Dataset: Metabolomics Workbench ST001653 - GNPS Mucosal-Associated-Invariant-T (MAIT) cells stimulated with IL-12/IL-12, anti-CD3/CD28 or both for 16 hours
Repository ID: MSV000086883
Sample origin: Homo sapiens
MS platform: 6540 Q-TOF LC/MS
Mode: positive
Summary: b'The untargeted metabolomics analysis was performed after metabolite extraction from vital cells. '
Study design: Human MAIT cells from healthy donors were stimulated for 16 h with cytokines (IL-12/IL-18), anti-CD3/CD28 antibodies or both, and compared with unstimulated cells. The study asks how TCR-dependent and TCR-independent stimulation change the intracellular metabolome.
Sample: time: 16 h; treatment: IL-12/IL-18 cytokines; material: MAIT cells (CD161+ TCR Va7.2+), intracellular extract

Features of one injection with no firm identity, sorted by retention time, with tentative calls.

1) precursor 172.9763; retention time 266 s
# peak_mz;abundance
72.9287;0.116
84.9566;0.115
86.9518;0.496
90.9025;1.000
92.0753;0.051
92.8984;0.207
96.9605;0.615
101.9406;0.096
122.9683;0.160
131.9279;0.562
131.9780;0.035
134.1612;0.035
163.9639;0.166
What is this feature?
Reads as inorganic or metal-containing ion. Confidence 0.80.

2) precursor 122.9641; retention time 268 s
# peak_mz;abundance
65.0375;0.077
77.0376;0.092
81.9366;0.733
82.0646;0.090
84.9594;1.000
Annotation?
Reads as inorganic or metal-containing ion. Confidence 0.80.

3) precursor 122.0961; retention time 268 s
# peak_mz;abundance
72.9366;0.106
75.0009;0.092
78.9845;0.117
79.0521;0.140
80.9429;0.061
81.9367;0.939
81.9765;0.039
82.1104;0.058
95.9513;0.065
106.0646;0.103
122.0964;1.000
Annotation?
Best ion formula, uncertain: C8H12N+. This scan alone may not settle the call. Much of the strong signal is not assigned to this ion.

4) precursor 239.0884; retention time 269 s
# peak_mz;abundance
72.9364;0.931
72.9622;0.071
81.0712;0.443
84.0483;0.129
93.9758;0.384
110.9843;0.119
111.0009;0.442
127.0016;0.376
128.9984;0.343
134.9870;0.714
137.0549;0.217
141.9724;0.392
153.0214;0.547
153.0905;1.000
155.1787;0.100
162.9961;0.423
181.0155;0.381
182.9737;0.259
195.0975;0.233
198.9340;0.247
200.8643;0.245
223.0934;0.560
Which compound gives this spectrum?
Mass differences fit CO2 to 195.0975.

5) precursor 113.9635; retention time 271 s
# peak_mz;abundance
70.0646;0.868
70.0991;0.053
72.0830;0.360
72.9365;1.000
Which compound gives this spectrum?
Reads as inorganic or metal-containing ion. This scan alone may not settle the call. Confidence 0.78.

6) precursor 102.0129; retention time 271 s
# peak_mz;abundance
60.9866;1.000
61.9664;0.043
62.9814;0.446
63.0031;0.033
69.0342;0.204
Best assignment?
Reads as inorganic or metal-containing ion. This scan alone may not settle the call. Confidence 0.78.

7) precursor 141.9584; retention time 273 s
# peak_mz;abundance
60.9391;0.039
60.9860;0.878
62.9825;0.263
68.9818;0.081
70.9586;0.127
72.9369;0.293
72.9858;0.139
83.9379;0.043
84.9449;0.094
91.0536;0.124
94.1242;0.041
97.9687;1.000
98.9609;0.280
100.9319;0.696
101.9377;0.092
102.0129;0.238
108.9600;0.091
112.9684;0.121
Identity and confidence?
Reads as inorganic or metal-containing ion. Confidence 0.80.

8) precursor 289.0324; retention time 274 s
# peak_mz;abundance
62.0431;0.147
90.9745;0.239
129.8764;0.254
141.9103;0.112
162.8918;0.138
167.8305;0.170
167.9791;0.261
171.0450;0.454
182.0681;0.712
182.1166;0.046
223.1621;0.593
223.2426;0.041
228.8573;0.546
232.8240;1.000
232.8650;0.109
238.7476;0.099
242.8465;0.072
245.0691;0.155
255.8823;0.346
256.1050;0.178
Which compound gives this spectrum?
Reads as inorganic or metal-containing ion. Confidence 0.65.

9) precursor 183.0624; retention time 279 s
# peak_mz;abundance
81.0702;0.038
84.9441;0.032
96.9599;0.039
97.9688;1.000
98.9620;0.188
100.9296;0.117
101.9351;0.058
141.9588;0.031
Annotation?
Reads as inorganic or metal-containing ion. Confidence 0.80.

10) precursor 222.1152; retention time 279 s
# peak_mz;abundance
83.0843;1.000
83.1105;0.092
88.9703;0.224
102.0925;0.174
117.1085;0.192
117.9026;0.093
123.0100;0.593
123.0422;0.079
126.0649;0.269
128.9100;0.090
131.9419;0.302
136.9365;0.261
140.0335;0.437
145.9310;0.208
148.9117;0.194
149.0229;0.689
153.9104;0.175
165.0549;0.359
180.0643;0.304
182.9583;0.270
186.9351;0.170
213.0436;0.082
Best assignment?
Best ion formula, uncertain: C9H20NO3S+. Much of the strong signal is not assigned to this ion.

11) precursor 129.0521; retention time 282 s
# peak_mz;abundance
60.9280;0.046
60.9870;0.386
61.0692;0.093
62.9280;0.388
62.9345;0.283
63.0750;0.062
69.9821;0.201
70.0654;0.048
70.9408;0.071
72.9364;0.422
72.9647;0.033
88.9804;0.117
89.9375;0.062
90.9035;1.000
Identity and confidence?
Reads as inorganic or metal-containing ion. This scan alone may not settle the call. Confidence 0.78.

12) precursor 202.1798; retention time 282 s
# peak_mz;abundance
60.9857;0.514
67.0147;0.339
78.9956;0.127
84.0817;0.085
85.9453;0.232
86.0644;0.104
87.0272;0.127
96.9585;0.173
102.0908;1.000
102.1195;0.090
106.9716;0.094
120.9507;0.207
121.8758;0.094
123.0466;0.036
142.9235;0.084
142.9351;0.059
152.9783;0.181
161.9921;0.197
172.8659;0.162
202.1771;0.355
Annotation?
C11H24NO2+; most likely C11H23NO2 as [M+H]+. No structure assigned. Much of the strong signal is not assigned to this ion.

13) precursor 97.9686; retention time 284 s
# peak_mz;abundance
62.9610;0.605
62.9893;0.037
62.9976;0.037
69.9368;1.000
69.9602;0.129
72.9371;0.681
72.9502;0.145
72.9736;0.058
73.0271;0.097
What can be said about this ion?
Reads as inorganic or metal-containing ion. Confidence 0.80.

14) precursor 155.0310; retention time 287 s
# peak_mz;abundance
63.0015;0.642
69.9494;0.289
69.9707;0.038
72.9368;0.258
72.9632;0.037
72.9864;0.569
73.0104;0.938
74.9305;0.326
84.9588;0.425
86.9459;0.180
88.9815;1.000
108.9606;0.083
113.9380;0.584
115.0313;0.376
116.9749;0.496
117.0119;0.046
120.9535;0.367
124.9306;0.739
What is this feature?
Reads as inorganic or metal-containing ion. Confidence 0.65.

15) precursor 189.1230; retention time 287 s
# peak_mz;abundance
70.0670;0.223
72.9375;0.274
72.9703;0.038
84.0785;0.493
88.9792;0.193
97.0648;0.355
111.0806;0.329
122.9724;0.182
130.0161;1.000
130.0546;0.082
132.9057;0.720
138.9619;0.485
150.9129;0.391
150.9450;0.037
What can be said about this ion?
C8H17N2O3+; most likely C8H16N2O3 as [M+H]+. No structure assigned. Much of the strong signal is not assigned to this ion.

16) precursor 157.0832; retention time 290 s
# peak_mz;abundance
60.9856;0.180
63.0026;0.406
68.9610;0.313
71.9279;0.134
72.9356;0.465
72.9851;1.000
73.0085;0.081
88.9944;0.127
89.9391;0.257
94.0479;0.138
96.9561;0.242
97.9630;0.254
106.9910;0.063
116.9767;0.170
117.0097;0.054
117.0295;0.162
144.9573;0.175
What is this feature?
Reads as inorganic or metal-containing ion. This scan alone may not settle the call. Confidence 0.78.

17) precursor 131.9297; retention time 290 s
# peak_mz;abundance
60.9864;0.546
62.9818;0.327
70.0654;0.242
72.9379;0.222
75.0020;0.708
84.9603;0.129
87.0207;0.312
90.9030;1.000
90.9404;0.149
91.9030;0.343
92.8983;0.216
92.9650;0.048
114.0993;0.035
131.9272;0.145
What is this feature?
Reads as inorganic or metal-containing ion. Confidence 0.80.

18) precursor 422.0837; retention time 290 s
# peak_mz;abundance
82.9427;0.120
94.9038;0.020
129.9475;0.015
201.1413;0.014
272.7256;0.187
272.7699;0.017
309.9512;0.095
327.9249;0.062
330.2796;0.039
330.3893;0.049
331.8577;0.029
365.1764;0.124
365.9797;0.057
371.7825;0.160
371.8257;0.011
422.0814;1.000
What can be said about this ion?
Reads as inorganic or metal-containing ion. Confidence 0.65.

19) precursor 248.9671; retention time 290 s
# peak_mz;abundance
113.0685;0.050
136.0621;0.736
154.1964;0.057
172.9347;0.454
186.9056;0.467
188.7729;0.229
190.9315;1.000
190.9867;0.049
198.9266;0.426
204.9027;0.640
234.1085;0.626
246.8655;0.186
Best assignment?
Reads as inorganic or metal-containing ion. Confidence 0.65.

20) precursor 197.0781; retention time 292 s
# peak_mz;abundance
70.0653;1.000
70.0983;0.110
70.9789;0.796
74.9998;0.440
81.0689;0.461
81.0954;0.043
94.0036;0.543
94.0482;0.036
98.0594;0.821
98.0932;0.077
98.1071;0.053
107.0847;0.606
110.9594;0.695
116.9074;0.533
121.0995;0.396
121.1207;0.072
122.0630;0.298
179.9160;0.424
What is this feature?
Not annotated.

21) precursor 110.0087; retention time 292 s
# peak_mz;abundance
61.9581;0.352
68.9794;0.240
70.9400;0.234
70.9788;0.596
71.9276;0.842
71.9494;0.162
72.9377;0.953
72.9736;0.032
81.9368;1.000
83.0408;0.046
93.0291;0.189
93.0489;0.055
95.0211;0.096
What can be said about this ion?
Reads as inorganic or metal-containing ion. Confidence 0.80.

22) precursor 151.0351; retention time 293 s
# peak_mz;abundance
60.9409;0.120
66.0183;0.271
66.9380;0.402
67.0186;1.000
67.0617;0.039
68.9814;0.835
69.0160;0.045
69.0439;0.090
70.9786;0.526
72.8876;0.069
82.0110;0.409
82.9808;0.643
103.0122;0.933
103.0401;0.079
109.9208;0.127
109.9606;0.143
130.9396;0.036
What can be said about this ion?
Unassigned.
